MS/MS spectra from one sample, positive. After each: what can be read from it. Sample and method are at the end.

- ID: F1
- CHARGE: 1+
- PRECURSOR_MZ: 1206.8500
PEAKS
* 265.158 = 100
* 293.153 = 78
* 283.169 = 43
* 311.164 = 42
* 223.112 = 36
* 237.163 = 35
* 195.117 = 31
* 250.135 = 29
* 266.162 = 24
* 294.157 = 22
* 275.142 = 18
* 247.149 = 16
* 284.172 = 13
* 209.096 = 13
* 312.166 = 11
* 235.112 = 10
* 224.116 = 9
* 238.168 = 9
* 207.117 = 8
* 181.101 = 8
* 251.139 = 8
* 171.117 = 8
By mass alone: 171.117 C13H15+. Formula: undetermined. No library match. RT 514 s.

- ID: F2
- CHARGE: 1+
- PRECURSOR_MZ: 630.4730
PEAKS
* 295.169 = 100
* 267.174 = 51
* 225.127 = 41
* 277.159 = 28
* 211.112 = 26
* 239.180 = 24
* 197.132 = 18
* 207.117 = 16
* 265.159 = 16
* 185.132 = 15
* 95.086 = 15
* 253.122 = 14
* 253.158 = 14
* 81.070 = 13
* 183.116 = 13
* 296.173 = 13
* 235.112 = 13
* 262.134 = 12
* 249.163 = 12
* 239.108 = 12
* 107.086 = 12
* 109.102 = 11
By mass alone: 107.086 C8H11+, 95.086 C7H11+, 81.070 C6H9+. Formula: undetermined. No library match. RT 515 s.

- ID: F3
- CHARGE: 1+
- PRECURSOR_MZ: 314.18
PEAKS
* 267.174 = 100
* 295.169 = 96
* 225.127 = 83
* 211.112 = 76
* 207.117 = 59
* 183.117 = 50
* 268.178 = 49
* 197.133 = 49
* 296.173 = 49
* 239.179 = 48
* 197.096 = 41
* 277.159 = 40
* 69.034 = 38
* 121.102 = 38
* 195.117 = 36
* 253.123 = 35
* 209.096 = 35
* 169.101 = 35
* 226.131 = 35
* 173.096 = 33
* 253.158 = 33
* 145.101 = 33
Formula: undetermined. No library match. RT 515 s.

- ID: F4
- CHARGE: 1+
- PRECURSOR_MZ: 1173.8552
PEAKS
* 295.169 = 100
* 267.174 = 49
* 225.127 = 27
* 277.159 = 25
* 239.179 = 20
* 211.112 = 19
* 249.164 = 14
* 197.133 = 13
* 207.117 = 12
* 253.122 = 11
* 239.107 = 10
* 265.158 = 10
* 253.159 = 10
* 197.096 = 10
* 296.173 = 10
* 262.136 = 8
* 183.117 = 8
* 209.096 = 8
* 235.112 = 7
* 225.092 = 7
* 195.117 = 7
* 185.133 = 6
Formula: undetermined. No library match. RT 516 s.

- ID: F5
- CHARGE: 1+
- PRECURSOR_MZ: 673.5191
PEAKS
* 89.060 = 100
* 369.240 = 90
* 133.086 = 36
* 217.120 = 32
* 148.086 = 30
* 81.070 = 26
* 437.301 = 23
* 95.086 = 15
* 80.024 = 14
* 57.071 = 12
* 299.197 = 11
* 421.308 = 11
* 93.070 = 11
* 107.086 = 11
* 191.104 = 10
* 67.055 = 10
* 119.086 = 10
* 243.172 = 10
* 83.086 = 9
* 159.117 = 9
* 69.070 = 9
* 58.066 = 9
By mass alone: 95.086 C7H11+, 89.060 C4H9O2+, 81.070 C6H9+. Commonly read as 89.060 (polyethylene glycol unit), though other structures fit. Formula: undetermined. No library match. RT 525 s.

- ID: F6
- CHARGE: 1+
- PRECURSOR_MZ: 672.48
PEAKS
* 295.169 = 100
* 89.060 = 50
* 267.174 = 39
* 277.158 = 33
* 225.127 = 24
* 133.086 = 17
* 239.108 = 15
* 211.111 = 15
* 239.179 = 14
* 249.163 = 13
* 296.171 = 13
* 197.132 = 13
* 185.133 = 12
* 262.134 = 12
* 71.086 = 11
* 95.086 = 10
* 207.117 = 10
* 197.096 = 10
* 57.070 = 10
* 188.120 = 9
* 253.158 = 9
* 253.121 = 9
By mass alone: 95.086 C7H11+, 89.060 C4H9O2+, 71.086 C5H11+. Commonly read as 89.060 (polyethylene glycol unit), though other structures fit. Formula: undetermined. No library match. RT 529 s.

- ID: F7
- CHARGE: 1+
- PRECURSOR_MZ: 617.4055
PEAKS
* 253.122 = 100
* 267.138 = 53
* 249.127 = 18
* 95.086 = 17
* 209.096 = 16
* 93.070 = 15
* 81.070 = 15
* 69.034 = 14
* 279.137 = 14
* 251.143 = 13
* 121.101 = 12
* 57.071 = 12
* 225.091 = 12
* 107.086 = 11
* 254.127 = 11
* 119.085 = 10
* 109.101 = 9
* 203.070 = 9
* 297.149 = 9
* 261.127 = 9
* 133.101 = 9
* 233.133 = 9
By mass alone: 95.086 C7H11+, 93.070 C7H9+, 81.070 C6H9+. Formula: undetermined. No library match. RT 531 s.

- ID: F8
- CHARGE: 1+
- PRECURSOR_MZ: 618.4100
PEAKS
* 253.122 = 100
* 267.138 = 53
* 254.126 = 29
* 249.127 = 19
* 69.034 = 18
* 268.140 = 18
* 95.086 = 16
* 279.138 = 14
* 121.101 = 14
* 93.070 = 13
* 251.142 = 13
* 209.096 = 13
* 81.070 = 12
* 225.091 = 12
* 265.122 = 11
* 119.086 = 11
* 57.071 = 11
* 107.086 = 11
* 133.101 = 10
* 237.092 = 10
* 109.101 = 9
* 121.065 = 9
Best ion formula, uncertain: C36H57O8+. What was isolated is the M+1 isotope of that ion. RT 532 s.

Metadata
Organism: Euphorbiaceae
MS platform: Q-Exactive Plus
Preparation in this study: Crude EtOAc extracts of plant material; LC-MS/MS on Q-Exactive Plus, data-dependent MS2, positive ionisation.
Material: plant crude extract
Extract: ethyl acetate
Setting: New Caledonia
Method: Q-Exactive Plus, ddMS2, positive mode
Dataset: New Caledonian Euphorbiaceae part2
